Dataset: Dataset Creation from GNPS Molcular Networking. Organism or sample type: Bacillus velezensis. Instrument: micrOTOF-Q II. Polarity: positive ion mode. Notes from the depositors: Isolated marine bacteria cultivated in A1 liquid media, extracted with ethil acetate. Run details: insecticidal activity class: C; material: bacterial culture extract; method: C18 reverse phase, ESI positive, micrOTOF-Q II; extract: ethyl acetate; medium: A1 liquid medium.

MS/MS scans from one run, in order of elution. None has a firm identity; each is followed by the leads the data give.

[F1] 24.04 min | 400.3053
91.050 Th / 6; 93.066 Th / 4; 103.052 Th / 8; 118.077 Th / 6; 119.075 Th / 4;
121.063 Th / 56 C8H9O+; 122.066 Th / 4; 133.085 Th / 24; 147.079 Th / 4; 165.091 Th / 13 C10H13O2+;
271.155 Th / 100 C14H23O5+; 272.157 Th / 21; 277.217 Th / 8; 383.278 Th / 15 C22H39O5+ loss of NH3; 384.282 Th / 3
What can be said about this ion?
Tentatively Triton X-45(n=4), CC(C)(C)CC(C)(C)c1ccc(OCCOCCOCCOCCO)cc1 (C22H38O5, [M+NH4]+). (p = 0.50).
Candidates for C22H38O5 [M+NH4]+, with the chance of each: Triton X-45(n=4), CC(C)(C)CC(C)(C)c1ccc(OCCOCCOCCOCCO)cc1 (50%); CCCCCC(C)(C)c1ccc(OCCOCCOCCOCCO)cc1 (3%); other (47%)

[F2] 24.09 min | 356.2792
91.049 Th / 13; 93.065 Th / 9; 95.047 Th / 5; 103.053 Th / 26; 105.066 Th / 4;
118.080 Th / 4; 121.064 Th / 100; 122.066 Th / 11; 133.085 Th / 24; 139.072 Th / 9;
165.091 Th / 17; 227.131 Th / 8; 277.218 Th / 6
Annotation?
Formula candidates: C20H38NO4+ (56% of fragment height). Under C20H38NO4+: fragment formulas: 277.218 C18H29O2+, 165.091 C10H13O2+, 121.064 C8H9O+, 103.053 C8H7+, 95.047 C6H7O+.

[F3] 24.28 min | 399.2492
91.050 Th / 4; 98.983 Th / 45 H4O4P+; 101.093 Th / 5; 121.064 Th / 6 C8H9O+; 124.999 Th / 4;
143.011 Th / 5; 199.070 Th / 4; 271.156 Th / 68; 272.150 Th / 5; 277.219 Th / 5;
299.161 Th / 100 C12H28O6P+; 300.168 Th / 12; 383.274 Th / 8; 384.290 Th / 4
Best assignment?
Tentatively Tri(butoxyethyl)phosphate, CCCCOCCOP(=O)(OCCOCCCC)OCCOCCCC (C18H39O7P, [M+H]+). This scan alone may not settle the call. (p = 0.53).
Candidates for C18H39O7P [M+H]+, with the chance of each: Tri(butoxyethyl)phosphate, CCCCOCCOP(=O)(OCCOCCCC)OCCOCCCC (61%); tris(1-propoxypropyl) phosphate, CCCOC(CC)OP(=O)(OC(CC)OCCC)OC(CC)OCCC (3%); other (36%)

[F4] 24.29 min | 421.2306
321.143 Th / 23 C12H27NaO6P+; 322.141 Th / 2; 419.230 Th / 2; 421.232 Th / 100 C18H39NaO7P+ precursor
Best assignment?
Tentatively Tri(butoxyethyl)phosphate, CCCCOCCOP(=O)(OCCOCCCC)OCCOCCCC (C18H39O7P, [M+Na]+). (p = 0.60).
Candidates for C18H39O7P [M+Na]+, with the chance of each: Tri(butoxyethyl)phosphate, CCCCOCCOP(=O)(OCCOCCCC)OCCOCCCC (60%); other (40%)

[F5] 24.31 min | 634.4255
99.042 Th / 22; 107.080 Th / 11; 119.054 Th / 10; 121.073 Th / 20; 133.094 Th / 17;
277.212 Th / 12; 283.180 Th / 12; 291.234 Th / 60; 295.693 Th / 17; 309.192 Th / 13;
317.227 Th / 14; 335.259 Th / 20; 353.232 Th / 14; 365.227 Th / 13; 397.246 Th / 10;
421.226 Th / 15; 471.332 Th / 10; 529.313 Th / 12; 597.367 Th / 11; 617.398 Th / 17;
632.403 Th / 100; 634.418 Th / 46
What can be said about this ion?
Losses from the precursor: NH3 to 617.398.

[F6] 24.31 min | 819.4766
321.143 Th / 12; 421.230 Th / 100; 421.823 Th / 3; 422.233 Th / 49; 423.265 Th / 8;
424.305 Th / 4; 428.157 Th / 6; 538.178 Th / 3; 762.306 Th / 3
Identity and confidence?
[2M+Na]+ of C18H39O7P; a weak lead is Tri(butoxyethyl)phosphate, CCCCOCCOP(=O)(OCCOCCCC)OCCOCCCC or something close to it. This ion alone may not settle the call. (p = 0.62)

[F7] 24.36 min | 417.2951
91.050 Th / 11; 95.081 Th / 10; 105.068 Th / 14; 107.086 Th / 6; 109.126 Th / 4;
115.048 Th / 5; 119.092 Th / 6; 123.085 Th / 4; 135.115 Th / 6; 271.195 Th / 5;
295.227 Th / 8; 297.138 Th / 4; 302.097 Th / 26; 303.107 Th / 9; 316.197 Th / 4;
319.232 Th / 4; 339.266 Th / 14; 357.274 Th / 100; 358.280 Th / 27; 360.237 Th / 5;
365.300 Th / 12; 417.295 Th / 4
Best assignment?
Losses from the precursor: C2H4O2 to 357.274. By mass alone: 107.086 C8H11+. Formula candidates: C21H41N2O6+ (74% of fragment height).

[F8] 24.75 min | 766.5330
105.065 Th / 1; 119.053 Th / 1; 121.060 Th / 1; 133.087 Th / 1; 163.114 Th / 1;
247.206 Th / 1; 291.231 Th / 3 C19H31O2+; 309.182 Th / 1 C21H25O2+; 335.264 Th / 1; 397.235 Th / 1 C25H33O4+;
467.363 Th / 1; 485.277 Th / 1; 497.331 Th / 1; 529.346 Th / 1; 749.502 Th / 17 C39H73O13+ loss of NH3;
750.510 Th / 9; 751.514 Th / 2; 752.479 Th / 1; 763.406 Th / 1; 763.568 Th / 1;
764.526 Th / 2; 766.530 Th / 100
What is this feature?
Ion C39H76NO13+, likely [M+NH4]+ of C39H72O13; structure open. (p = 0.80).
Candidates for C39H72O13 [M+NH4]+, with the chance of each: CCCCCCCCCc1ccc(OCCOCCOCCOCCOCCOCCOCCOCCOCCOCCOCCOCCO)cc1 (48%); CCCCC(CCCC)c1ccc(OCCOCCOCCOCCOCCOCCOCCOCCOCCOCCOCCOCCO)cc1 (6%); CCCCCCC(C)(C)c1ccc(OCCOCCOCCOCCOCCOCCOCCOCCOCCOCCOCCOCCO)cc1 (4%); other (42%)

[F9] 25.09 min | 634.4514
121.062 Th / 7 C8H9O+; 133.084 Th / 4 C6H13O3+; 291.229 Th / 12 C19H31O2+; 292.238 Th / 2; 309.192 Th / 3;
317.245 Th / 2; 335.258 Th / 7 C21H35O3+; 379.278 Th / 2; 491.282 Th / 11 C24H43O10+; 492.287 Th / 4;
573.395 Th / 3 C31H57O9+ loss of C2H7NO; 617.423 Th / 67 C33H61O10+ loss of NH3; 618.426 Th / 27; 619.429 Th / 5; 634.451 Th / 100 C33H64NO10+ precursor
Annotation?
Tentatively Nonoxynol-9, CCCCCCCCCc1ccc(OCCOCCOCCOCCOCCOCCOCCOCCOCCO)cc1 (C33H60O10, [M+NH4]+). (p = 0.53).
Candidates for C33H60O10 [M+NH4]+, with the chance of each: Nonoxynol-9, CCCCCCCCCc1ccc(OCCOCCOCCOCCOCCOCCOCCOCCOCCO)cc1 (53%); CCC(C)CCC(CC)c1ccc(OCCOCCOCCOCCOCCOCCOCCOCCOCCO)cc1 (8%); CCC(C)CC(C)(CC)c1ccc(OCCOCCOCCOCCOCCOCCOCCOCCOCCO)cc1 (7%); CCCCCCC(C)(C)c1ccc(OCCOCCOCCOCCOCCOCCOCCOCCOCCO)cc1 (3%); other (29%)

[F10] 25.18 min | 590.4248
105.067 Th / 3; 121.064 Th / 7 C8H9O+; 133.085 Th / 8; 273.222 Th / 4; 291.229 Th / 22 C19H31O2+;
292.237 Th / 5; 335.257 Th / 9; 336.262 Th / 3; 403.236 Th / 4; 447.256 Th / 32 C22H39O9+;
448.257 Th / 6; 449.256 Th / 4; 529.384 Th / 3; 573.397 Th / 100 C31H57O9+ loss of NH3; 574.400 Th / 34;
575.409 Th / 8; 590.423 Th / 77 C31H60NO9+ precursor
Which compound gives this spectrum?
Best ion formula, uncertain: C31H60NO9+. (p = 0.57).
Candidates for C31H56O9 [M+NH4]+, with the chance of each: CCCCCCCCCc1ccc(OCCOCCOCCOCCOCCOCCOCCOCCO)cc1 (13%); CCCCCCC(C)(C)c1ccc(OCCOCCOCCOCCOCCOCCOCCOCCO)cc1 (7%); other (80%)

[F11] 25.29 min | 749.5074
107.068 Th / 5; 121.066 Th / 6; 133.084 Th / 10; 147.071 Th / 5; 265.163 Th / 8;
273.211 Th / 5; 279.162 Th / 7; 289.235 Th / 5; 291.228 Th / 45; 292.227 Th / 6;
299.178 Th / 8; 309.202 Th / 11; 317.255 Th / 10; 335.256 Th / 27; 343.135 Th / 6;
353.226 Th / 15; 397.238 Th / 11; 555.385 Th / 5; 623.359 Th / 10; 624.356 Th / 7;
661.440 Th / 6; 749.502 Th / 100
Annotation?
By mass alone: 107.068 C4H11O3+. Formula candidates: C38H74N2O10P+ (92% of fragment height).

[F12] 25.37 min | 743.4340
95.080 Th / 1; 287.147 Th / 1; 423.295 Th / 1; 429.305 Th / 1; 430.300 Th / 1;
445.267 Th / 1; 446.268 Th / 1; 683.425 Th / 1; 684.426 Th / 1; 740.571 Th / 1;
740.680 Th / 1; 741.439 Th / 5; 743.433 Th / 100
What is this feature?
Best ion formula, uncertain: C37H68KO12+. This ion alone may not settle the call.

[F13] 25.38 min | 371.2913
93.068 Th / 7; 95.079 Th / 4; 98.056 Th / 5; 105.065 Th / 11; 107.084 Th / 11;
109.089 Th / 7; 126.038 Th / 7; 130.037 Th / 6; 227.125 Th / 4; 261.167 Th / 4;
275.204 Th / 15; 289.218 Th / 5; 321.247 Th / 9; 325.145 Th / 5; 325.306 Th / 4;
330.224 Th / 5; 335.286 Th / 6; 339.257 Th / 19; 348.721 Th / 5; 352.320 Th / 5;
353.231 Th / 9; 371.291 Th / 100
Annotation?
Best ion formula, uncertain: C25H39O2+. May be an in-source fragment.

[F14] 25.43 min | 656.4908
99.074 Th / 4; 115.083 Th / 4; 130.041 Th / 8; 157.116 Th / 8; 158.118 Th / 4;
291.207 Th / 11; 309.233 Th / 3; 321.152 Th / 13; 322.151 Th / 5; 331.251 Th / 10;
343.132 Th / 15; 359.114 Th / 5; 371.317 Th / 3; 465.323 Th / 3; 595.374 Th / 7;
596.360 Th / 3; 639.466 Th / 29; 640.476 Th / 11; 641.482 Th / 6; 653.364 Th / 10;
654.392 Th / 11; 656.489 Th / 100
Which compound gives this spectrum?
Losses from the precursor: NH3 to 639.466.

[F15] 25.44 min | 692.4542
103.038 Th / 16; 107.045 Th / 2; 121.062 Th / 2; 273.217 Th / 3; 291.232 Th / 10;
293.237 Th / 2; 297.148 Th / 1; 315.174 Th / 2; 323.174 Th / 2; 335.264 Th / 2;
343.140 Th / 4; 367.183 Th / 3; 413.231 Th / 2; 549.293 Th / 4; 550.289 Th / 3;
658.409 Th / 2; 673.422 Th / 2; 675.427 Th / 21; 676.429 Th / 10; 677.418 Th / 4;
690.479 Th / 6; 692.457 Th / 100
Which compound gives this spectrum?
Losses from the precursor: NH3 to 675.427. By mass alone: 103.038 C4H7O3+.

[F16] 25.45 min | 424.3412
107.088 Th / 3; 123.113 Th / 3; 159.116 Th / 3; 289.215 Th / 9; 321.252 Th / 5;
339.263 Th / 8 C24H35O+ loss of CH11NO3; 371.294 Th / 100 C25H39O2+ loss of 2 H2O + NH3; 372.300 Th / 22; 373.287 Th / 8; 387.248 Th / 4;
407.327 Th / 11; 408.315 Th / 3
What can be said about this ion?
Ion C25H46NO4+, likely [M+NH4]+ of C25H42O4; structure open. (p = 0.82).
Candidates for C25H42O4 [M+NH4]+, with the chance of each: Methyl Deoxycholate, COC(=O)CCC(C)C1CCC2C3CCC4CC(O)CCC4(C)C3CC(O)C12C (30%); CC1CCC2(C)C(C1)CC(O)C1C2CC(O)C2(C)C(C(C)CCC(=O)O)CCC12 (8%); other (62%)

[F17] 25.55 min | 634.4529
105.068 Th / 3; 121.064 Th / 16 C8H9O+; 131.071 Th / 4 C6H11O3+; 133.085 Th / 24 C6H13O3+; 147.081 Th / 4 C10H11O+;
177.118 Th / 3; 291.232 Th / 17 C19H31O2+; 292.234 Th / 4; 309.188 Th / 3; 317.246 Th / 3;
335.259 Th / 11; 491.284 Th / 15 C24H43O10+; 492.285 Th / 5; 529.372 Th / 3; 573.400 Th / 4 C31H57O9+ loss of C2H7NO;
617.425 Th / 81 C33H61O10+ loss of NH3; 618.429 Th / 33; 619.429 Th / 7; 634.451 Th / 100 C33H64NO10+ precursor
Identity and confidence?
Tentatively Nonoxynol-9, CCCCCCCCCc1ccc(OCCOCCOCCOCCOCCOCCOCCOCCOCCO)cc1 (C33H60O10, [M+NH4]+). (p = 0.52).
Candidates for C33H60O10 [M+NH4]+, with the chance of each: Nonoxynol-9, CCCCCCCCCc1ccc(OCCOCCOCCOCCOCCOCCOCCOCCOCCO)cc1 (52%); CCC(C)CCC(CC)c1ccc(OCCOCCOCCOCCOCCOCCOCCOCCOCCO)cc1 (8%); CCC(C)CC(C)(CC)c1ccc(OCCOCCOCCOCCOCCOCCOCCOCCOCCO)cc1 (7%); CCCCCCC(C)(C)c1ccc(OCCOCCOCCOCCOCCOCCOCCOCCOCCO)cc1 (3%); other (30%)

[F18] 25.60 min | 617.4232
105.068 Th / 7 C8H9+; 107.042 Th / 6; 121.063 Th / 19 C8H9O+; 133.085 Th / 20 C6H13O3+; 273.220 Th / 13 C19H29O+;
291.233 Th / 100 C19H31O2+; 292.234 Th / 26; 293.145 Th / 6; 297.162 Th / 7 C23H21+; 299.183 Th / 8 C16H27O5+;
313.214 Th / 7 C21H29O2+; 317.242 Th / 12; 318.249 Th / 8; 335.256 Th / 31 C21H35O3+; 359.194 Th / 6;
403.234 Th / 14 C20H35O8+; 447.267 Th / 7; 491.279 Th / 27 C24H43O10+; 492.289 Th / 15; 535.338 Th / 8;
603.399 Th / 11; 617.422 Th / 48 C33H61O10+ precursor
Best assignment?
Ion C33H61O10+, likely [M+H]+ of C33H60O10; structure open. (p = 0.89).
Candidates for C33H60O10 [M+H]+, with the chance of each: Nonoxynol-9, CCCCCCCCCc1ccc(OCCOCCOCCOCCOCCOCCOCCOCCOCCO)cc1 (22%); CCC(C)CC(C)(CC)c1ccc(OCCOCCOCCOCCOCCOCCOCCOCCOCCO)cc1 (5%); CCCCCCCCCc1ccccc1OCCOCCOCCOCCOCCOCCOCCOCCOCCO (5%); CCC(C)CCC(CC)c1ccc(OCCOCCOCCOCCOCCOCCOCCOCCOCCO)cc1 (3%); CCCCCCC(C)(C)c1ccc(OCCOCCOCCOCCOCCOCCOCCOCCOCCO)cc1 (3%); other (62%)

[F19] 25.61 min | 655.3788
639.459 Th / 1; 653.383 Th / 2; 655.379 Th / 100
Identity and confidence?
Best ion formula, uncertain: C33H60KO10+. This ion alone may not settle the call.

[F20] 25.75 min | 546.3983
91.049 Th / 3; 105.067 Th / 4; 119.077 Th / 3; 121.063 Th / 19 C8H9O+; 133.086 Th / 24;
273.217 Th / 4; 291.231 Th / 40 C19H31O2+; 292.231 Th / 8; 315.180 Th / 7 C16H27O6+; 317.246 Th / 4;
335.256 Th / 21; 336.259 Th / 4; 359.203 Th / 6 C18H31O7+; 403.231 Th / 67 C20H35O8+; 404.232 Th / 12;
485.346 Th / 4; 529.371 Th / 100 C29H53O8+ loss of NH3; 530.375 Th / 28; 531.377 Th / 6; 546.398 Th / 30 C29H56NO8+ precursor
Best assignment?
Ion C29H56NO8+, likely [M+NH4]+ of C29H52O8; structure open. Class: Benzene and substituted derivatives. (p = 0.89).
Candidates for C29H52O8 [M+NH4]+, with the chance of each: CCCCCCC(C)(C)c1ccc(OCCOCCOCCOCCOCCOCCOCCO)cc1 (8%); CCCCCCCCCc1ccc(OCCOCCOCCOCCOCCOCCOCCO)cc1 (5%); other (87%)

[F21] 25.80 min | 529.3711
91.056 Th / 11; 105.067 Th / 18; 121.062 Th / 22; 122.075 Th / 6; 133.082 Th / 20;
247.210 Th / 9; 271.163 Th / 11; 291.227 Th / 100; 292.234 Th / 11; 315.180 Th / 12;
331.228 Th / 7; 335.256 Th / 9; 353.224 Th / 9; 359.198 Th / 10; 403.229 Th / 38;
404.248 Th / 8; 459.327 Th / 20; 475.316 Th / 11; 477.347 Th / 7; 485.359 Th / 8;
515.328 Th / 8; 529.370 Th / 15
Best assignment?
Best ion formula, uncertain: C29H53O8+. This ion alone may not settle the call. Much of the strong signal is not assigned to this ion.

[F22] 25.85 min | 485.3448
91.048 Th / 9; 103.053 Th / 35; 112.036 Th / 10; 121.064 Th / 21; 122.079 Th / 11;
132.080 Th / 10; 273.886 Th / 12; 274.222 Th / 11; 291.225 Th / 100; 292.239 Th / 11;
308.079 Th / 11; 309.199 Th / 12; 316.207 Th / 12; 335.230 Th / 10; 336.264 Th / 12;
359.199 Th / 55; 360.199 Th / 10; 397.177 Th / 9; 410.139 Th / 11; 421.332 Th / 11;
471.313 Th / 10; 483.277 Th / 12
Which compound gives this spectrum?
Best ion formula, uncertain: C27H49O7+. This ion alone may not settle the call. Much of the strong signal is not assigned to this ion.
